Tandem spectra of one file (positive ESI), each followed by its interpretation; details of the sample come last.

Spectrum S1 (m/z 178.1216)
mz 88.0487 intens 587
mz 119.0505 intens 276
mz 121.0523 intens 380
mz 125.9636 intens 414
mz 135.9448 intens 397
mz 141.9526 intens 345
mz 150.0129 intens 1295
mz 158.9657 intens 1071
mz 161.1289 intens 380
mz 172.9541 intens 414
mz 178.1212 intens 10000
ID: The ion is C11H16NO+. This scan alone may not settle the call. Elutes at 1.8 min.

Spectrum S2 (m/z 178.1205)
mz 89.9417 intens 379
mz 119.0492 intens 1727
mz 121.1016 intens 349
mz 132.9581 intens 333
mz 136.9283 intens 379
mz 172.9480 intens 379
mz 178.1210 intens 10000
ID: Tentative composition C9H17NNaO+. This scan alone may not settle the call. Elutes at 1.9 min.

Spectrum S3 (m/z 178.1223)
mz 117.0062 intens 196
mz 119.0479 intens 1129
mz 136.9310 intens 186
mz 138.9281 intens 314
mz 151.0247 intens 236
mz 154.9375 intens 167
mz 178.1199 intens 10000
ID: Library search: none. Formula candidates: C11H16NO+, score 0.15. Precursor loses C3H9N to 119.0479. Elutes at 2.1 min.

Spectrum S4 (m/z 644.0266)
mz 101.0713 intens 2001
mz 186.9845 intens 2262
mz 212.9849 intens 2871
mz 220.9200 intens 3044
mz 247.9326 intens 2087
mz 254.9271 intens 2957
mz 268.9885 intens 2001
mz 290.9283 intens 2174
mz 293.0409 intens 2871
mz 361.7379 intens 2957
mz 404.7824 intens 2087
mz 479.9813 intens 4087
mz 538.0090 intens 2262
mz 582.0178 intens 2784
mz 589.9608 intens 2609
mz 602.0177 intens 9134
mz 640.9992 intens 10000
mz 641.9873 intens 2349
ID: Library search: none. Formula: undetermined. Precursor loses C2H2O to 602.0177. By mass alone: 101.0713 C4H9N2O+. Elutes at 2.5 min.

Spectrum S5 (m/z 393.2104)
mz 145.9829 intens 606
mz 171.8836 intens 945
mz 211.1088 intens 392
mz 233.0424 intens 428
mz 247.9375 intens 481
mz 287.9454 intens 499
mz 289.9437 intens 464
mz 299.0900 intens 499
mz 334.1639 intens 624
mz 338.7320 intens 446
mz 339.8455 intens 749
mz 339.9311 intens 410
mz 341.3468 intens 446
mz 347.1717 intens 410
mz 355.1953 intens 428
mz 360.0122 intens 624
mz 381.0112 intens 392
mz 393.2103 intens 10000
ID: Tentative composition C16H34NaO9+. This ion alone may not settle the call. Elutes at 2.7 min.

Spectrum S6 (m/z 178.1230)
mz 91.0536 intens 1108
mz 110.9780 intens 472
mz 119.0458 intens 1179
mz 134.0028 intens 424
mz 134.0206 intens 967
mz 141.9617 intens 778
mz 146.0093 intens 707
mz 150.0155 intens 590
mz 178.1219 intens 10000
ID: The ion is C11H16NO+. Elutes at 3.6 min.

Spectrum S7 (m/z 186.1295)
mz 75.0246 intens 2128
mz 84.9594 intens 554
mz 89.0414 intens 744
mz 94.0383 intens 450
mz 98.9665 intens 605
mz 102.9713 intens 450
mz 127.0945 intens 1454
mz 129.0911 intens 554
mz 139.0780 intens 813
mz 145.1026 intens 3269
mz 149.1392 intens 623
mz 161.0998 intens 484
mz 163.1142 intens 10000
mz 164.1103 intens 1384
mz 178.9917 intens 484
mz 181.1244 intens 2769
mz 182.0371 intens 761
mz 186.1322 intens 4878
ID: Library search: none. Formula: undetermined. Elutes at 4.1 min.

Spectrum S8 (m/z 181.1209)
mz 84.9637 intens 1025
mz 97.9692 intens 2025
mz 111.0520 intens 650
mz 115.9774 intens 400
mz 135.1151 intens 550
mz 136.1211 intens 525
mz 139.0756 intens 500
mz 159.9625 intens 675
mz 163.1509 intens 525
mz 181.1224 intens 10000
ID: The ion is C11H17O2+. This scan alone may not settle the call. Elutes at 4.3 min.

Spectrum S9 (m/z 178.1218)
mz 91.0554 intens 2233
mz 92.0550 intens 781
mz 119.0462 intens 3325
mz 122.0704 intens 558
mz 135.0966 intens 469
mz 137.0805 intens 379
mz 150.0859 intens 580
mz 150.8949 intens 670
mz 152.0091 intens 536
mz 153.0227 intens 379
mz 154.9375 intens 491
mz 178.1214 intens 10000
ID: The ion is C11H16NO+. This scan alone may not settle the call. Elutes at 4.7 min.

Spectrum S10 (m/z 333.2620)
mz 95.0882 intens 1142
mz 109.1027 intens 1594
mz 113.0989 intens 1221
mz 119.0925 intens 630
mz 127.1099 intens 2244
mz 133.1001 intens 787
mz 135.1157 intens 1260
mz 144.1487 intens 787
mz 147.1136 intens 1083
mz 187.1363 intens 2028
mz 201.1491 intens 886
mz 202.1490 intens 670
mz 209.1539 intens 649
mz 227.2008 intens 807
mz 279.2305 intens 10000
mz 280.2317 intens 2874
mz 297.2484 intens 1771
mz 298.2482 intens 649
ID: The ion is C18H37O5+. This scan alone may not settle the call. Some main peaks are unassigned, so the spectrum may be mixed. Elutes at 4.9 min.

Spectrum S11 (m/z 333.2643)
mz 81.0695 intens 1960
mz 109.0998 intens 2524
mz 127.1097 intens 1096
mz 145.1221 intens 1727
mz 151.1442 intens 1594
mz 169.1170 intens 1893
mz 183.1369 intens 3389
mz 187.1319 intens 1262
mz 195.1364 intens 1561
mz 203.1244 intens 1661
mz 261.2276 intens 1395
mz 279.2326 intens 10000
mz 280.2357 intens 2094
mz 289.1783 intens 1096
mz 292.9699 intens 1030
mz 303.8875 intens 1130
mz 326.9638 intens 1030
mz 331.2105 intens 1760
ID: Tentative composition C18H37O5+. Elutes at 4.9 min.

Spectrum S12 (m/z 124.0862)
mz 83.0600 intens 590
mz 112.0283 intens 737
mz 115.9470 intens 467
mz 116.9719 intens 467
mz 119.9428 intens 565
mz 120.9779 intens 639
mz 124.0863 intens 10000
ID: The ion is C6H10N3+. This scan alone may not settle the call. Elutes at 5.0 min.

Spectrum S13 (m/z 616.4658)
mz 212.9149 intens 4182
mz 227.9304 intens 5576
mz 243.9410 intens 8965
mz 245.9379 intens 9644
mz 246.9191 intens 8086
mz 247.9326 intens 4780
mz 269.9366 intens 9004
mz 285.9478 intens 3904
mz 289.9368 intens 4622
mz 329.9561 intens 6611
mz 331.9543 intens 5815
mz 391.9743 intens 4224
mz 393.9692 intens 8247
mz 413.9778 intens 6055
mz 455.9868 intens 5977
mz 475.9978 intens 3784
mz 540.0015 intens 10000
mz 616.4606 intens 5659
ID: Tentative composition C30H66NO11+. This scan alone may not settle the call. Some main peaks are unassigned, so the spectrum may be mixed. Elutes at 5.1 min.

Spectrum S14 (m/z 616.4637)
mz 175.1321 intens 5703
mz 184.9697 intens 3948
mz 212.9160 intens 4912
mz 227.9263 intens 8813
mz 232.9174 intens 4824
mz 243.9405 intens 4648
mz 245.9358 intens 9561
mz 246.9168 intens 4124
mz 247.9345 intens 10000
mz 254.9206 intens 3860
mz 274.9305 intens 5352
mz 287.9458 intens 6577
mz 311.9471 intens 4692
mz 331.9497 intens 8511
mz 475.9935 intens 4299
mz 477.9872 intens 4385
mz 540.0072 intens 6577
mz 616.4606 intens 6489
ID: Tentative composition C30H66NO11+. This scan alone may not settle the call. Some main peaks are unassigned, so the spectrum may be mixed. Elutes at 5.1 min.

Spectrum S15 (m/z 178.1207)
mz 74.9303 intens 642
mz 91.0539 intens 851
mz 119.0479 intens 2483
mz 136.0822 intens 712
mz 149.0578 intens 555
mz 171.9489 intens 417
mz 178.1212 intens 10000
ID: Tentative composition C9H17NNaO+. This scan alone may not settle the call. Elutes at 5.4 min.

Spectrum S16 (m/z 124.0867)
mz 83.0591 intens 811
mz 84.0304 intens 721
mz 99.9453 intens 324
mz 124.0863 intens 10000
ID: The ion is C6H10N3+. This scan alone may not settle the call. Elutes at 5.5 min.

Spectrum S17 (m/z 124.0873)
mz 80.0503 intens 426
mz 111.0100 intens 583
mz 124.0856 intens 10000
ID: Tentative composition C6H10N3+. This scan alone may not settle the call. Elutes at 5.5 min.

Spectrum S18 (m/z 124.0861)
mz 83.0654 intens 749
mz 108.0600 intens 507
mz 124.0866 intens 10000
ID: The ion is C6H10N3+. This scan alone may not settle the call. Elutes at 5.6 min.

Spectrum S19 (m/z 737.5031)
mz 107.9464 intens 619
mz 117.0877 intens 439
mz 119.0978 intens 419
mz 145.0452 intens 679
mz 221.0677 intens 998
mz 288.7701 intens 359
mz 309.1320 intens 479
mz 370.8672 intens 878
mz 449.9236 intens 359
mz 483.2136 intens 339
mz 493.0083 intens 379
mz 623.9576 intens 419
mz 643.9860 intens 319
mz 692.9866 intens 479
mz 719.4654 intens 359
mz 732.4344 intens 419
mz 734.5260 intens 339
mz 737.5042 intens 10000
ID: The ion is C36H74NaO13+. This ion alone may not settle the call. Elutes at 5.6 min.

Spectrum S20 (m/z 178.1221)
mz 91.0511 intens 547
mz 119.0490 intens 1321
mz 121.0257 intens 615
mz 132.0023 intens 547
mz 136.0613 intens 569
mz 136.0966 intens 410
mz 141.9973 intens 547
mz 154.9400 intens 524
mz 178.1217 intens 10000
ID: The ion is C11H16NO+. Elutes at 5.6 min.

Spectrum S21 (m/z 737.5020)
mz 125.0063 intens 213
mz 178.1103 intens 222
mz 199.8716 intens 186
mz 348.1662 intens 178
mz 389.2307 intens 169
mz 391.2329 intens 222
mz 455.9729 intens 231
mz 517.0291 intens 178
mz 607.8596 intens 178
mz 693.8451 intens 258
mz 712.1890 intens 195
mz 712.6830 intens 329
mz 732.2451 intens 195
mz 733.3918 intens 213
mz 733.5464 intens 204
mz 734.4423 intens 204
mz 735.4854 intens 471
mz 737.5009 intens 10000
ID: Tentative composition C36H74NaO13+. This ion alone may not settle the call. Elutes at 5.6 min.

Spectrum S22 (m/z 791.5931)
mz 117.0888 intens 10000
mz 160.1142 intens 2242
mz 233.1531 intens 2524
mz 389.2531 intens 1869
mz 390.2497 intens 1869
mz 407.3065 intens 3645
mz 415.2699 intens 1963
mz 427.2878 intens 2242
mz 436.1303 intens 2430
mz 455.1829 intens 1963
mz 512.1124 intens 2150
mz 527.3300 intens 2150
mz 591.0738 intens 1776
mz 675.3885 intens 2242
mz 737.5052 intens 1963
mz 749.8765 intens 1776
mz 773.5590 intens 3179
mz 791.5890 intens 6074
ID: Tentative composition C42H84N2O9P+. This scan alone may not settle the call. Elutes at 5.9 min.

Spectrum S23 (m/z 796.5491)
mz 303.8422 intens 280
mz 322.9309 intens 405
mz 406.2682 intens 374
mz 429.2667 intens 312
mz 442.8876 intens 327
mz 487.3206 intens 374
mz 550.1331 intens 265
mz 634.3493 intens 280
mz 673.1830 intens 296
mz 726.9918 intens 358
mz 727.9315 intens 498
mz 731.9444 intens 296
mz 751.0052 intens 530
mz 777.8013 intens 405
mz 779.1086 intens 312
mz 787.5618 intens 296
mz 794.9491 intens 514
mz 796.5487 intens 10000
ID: Tentative composition C42H80NNaO9P+. This ion alone may not settle the call. Elutes at 5.9 min.

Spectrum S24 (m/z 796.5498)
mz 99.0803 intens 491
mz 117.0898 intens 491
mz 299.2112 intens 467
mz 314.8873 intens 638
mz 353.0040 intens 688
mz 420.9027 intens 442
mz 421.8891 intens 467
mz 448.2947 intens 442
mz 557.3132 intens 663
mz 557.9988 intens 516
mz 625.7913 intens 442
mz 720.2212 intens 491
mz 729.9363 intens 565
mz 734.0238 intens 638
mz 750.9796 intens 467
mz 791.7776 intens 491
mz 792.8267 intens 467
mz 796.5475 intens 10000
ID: Tentative composition C42H80NNaO9P+. This ion alone may not settle the call. Elutes at 5.9 min.

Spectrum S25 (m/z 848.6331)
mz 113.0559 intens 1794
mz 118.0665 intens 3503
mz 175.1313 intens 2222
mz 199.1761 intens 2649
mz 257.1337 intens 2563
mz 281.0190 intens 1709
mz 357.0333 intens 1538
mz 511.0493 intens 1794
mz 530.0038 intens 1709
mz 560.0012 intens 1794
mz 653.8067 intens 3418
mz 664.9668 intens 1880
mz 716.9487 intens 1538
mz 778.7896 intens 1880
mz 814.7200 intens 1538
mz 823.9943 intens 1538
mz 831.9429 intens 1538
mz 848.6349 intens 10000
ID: Tentative composition C42H90NO15+. This scan alone may not settle the call. Some main peaks are unassigned, so the spectrum may be mixed. Elutes at 6.1 min.

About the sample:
MS platform: maXis
Study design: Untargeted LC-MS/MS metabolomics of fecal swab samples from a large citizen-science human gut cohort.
Sample: run type: blank
Title: AmericanGut3K dataset
Keywords: Fecal
